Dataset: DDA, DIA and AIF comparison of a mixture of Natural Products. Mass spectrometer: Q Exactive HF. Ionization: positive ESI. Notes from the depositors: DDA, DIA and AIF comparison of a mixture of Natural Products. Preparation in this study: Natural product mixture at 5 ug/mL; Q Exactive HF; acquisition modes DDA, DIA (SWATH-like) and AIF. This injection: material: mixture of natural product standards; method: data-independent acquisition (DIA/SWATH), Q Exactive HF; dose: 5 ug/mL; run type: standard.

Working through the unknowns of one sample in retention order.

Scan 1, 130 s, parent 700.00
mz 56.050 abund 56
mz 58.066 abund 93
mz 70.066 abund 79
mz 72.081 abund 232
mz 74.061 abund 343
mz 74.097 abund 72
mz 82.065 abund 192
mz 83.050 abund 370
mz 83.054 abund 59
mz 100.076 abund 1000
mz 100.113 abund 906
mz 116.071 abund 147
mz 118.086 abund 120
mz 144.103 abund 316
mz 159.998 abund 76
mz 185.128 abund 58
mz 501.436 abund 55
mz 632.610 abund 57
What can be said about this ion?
Small ions: 144.103 C7H14NO2+, 118.086 C5H12NO2+, 116.071 C5H10NO2+, 100.113 C6H14N+, 100.076 C5H10NO+, 83.050 C5H7O+, 82.065 C5H8N+, 74.097 C4H12N+, 74.061 C3H8NO+, 72.081 C4H10N+, 70.066 C4H8N+, 58.066 C3H8N+, 56.050 C3H6N+. Formula: undetermined. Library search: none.

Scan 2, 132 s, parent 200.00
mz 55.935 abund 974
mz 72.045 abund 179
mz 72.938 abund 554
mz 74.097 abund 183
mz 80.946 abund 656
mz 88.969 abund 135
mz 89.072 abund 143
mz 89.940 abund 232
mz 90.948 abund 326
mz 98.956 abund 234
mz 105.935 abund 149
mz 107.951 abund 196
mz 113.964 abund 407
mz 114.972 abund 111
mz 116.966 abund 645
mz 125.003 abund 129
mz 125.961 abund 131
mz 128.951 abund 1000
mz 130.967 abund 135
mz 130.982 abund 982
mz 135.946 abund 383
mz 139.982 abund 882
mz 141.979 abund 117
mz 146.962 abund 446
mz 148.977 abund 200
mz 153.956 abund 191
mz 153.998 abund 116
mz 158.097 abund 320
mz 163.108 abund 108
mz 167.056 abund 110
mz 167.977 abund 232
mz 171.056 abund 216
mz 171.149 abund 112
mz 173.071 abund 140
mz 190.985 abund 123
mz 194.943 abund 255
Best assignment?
Reads as inorganic or metal-containing ion. Estimated probability 0.80.

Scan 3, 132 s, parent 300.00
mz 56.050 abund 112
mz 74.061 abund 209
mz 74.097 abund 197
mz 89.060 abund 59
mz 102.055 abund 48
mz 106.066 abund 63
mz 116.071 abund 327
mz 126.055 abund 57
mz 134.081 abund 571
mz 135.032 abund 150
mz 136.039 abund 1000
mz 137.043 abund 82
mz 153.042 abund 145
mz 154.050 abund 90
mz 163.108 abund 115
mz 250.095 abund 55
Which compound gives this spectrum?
Small ions: 89.060 C4H9O2+, 74.097 C4H12N+, 74.061 C3H8NO+. Formula: undetermined. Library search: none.

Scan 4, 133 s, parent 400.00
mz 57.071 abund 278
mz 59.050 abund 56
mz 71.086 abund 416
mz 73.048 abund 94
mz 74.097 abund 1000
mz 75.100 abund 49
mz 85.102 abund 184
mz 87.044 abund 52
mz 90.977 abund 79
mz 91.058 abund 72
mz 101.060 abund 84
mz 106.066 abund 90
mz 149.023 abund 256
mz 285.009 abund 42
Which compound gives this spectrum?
Small ions: 106.066 C7H8N+, 101.060 C5H9O2+, 87.044 C4H7O2+, 85.102 C6H13+, 74.097 C4H12N+, 71.086 C5H11+, 59.050 C3H7O+. Formula: undetermined. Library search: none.

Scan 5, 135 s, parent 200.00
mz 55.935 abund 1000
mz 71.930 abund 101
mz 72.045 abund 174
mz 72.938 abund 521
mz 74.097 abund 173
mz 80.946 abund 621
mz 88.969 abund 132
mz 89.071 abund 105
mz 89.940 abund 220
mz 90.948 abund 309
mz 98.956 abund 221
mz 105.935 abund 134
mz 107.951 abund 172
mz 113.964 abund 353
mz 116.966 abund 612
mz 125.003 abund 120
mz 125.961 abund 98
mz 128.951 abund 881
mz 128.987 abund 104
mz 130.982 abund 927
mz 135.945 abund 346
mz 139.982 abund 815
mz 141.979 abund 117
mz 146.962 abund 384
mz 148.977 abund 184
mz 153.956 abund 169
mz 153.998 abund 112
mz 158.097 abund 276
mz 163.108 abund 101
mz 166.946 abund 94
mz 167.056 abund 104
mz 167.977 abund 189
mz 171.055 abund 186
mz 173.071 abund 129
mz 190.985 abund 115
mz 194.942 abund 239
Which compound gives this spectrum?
Reads as inorganic or metal-containing ion. Estimated probability 0.80.

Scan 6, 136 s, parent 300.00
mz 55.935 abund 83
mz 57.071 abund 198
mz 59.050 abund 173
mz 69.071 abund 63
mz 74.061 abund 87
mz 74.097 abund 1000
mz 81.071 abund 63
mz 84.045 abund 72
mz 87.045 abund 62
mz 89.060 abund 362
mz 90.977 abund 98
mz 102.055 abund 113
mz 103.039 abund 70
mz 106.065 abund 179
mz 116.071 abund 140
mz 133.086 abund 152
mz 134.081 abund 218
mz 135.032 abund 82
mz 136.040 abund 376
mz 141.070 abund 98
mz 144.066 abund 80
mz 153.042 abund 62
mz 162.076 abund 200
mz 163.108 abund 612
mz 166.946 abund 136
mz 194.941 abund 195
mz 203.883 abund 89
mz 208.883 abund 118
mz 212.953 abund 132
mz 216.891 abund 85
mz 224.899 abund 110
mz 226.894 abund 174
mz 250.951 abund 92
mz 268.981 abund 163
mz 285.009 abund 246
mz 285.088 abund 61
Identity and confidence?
Small ions: 89.060 C4H9O2+, 87.045 C4H7O2+, 84.045 C4H6NO+, 74.097 C4H12N+, 59.050 C3H7O+. Formula: undetermined. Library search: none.

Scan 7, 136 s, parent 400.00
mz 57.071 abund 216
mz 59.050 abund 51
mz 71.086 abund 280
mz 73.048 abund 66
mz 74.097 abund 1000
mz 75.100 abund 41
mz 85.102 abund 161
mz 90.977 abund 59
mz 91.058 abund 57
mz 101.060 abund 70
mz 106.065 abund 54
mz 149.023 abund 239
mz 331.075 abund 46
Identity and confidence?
Small ions: 106.065 C7H8N+, 101.060 C5H9O2+, 85.102 C6H13+, 74.097 C4H12N+, 71.086 C5H11+, 59.050 C3H7O+. Formula: undetermined. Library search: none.

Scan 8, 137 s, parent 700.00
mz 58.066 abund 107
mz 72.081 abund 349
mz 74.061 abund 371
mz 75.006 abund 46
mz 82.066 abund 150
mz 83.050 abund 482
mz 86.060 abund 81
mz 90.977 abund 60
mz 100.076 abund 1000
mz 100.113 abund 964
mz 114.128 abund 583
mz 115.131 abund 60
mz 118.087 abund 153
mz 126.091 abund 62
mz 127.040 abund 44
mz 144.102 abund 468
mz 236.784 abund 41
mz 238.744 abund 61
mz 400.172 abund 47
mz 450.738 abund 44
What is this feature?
Small ions: 144.102 C7H14NO2+, 126.091 C7H12NO+, 118.087 C5H12NO2+, 114.128 C7H16N+, 100.113 C6H14N+, 100.076 C5H10NO+, 86.060 C4H8NO+, 83.050 C5H7O+, 82.066 C5H8N+, 74.061 C3H8NO+. Formula: undetermined. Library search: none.

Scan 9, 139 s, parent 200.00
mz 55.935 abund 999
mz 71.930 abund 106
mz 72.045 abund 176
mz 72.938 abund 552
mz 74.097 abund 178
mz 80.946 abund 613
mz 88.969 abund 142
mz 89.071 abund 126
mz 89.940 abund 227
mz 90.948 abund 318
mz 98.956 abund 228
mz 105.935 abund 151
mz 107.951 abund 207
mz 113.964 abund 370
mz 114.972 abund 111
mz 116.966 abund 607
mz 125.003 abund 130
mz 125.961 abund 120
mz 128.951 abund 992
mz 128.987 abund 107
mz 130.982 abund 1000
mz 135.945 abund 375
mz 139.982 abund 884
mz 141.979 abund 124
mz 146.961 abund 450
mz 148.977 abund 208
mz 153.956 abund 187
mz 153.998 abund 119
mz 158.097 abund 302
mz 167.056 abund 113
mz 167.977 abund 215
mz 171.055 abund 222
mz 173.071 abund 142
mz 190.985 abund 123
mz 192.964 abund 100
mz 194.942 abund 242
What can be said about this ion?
Reads as inorganic or metal-containing ion. Estimated probability 0.80.

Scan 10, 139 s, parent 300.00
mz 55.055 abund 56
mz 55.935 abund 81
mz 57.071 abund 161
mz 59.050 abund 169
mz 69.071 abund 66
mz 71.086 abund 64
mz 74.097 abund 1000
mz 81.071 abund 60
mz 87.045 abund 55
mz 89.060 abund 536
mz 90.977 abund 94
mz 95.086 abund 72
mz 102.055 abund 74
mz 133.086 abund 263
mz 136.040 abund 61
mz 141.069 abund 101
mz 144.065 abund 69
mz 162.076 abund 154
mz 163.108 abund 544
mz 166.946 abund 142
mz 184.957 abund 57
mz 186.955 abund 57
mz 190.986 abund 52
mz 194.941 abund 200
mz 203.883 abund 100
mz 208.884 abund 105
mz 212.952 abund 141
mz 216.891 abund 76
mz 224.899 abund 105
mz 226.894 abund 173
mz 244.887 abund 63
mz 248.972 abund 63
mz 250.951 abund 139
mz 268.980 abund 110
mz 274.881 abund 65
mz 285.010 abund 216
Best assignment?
Small ions: 144.065 C6H10NO3+, 95.086 C7H11+, 89.060 C4H9O2+, 87.045 C4H7O2+, 81.071 C6H9+, 74.097 C4H12N+. Formula: undetermined. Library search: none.

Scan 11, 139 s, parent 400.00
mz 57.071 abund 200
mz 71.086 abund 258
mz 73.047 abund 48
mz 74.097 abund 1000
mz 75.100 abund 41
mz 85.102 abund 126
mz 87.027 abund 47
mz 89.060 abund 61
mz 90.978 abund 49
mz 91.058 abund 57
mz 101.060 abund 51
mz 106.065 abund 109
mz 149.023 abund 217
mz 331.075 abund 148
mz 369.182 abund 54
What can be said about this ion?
Small ions: 106.065 C7H8N+, 101.060 C5H9O2+, 89.060 C4H9O2+, 85.102 C6H13+, 74.097 C4H12N+. Formula: undetermined. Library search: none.

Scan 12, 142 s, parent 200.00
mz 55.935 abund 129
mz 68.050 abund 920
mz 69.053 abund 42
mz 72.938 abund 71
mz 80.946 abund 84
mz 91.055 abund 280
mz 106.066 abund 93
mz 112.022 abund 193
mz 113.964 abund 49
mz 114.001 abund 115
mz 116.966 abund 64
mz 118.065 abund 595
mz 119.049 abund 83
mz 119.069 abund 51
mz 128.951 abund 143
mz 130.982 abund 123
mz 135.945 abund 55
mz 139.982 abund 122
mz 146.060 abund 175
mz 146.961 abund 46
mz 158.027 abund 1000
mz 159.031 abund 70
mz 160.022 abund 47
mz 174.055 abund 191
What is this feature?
Reads as inorganic or metal-containing ion. A better scan would help confirm this. Estimated probability 0.78.

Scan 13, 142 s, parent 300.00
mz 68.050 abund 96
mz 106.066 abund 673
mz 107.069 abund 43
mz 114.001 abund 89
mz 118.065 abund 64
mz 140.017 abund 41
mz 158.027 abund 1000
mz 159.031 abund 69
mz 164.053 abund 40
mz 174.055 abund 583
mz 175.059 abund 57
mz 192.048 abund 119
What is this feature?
Small ions: 68.050 C4H6N+. Formula: undetermined. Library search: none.

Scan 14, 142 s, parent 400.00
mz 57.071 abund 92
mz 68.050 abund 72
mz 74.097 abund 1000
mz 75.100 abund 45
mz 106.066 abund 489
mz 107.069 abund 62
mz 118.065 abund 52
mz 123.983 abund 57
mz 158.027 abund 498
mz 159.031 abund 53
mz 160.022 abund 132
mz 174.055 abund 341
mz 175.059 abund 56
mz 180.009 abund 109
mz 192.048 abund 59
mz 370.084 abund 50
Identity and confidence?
Small ions: 118.065 C8H8N+, 106.066 C7H8N+, 74.097 C4H12N+, 68.050 C4H6N+. Formula: undetermined. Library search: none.

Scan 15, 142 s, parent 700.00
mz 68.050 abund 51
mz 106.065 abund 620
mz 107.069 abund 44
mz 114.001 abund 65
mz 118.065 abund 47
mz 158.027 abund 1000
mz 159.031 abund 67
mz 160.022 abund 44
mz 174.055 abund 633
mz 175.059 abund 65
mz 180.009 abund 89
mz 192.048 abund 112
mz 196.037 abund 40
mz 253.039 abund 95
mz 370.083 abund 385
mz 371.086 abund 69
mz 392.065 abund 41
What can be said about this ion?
Small ions: 106.065 C7H8N+, 68.050 C4H6N+. Formula: undetermined. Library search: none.

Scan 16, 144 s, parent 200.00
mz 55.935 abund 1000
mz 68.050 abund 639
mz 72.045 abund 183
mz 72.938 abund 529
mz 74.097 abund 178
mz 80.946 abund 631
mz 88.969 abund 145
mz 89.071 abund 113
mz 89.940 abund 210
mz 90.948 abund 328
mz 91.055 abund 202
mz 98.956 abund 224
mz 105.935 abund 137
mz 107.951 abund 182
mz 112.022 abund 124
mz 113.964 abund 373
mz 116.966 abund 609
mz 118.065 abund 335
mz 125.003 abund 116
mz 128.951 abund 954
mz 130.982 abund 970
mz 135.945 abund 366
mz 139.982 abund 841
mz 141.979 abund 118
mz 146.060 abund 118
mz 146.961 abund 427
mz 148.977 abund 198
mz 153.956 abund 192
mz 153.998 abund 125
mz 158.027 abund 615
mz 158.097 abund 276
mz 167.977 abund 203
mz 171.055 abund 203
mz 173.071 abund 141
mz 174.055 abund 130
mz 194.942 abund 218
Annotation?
Reads as inorganic or metal-containing ion. A better scan would help confirm this. Estimated probability 0.78.
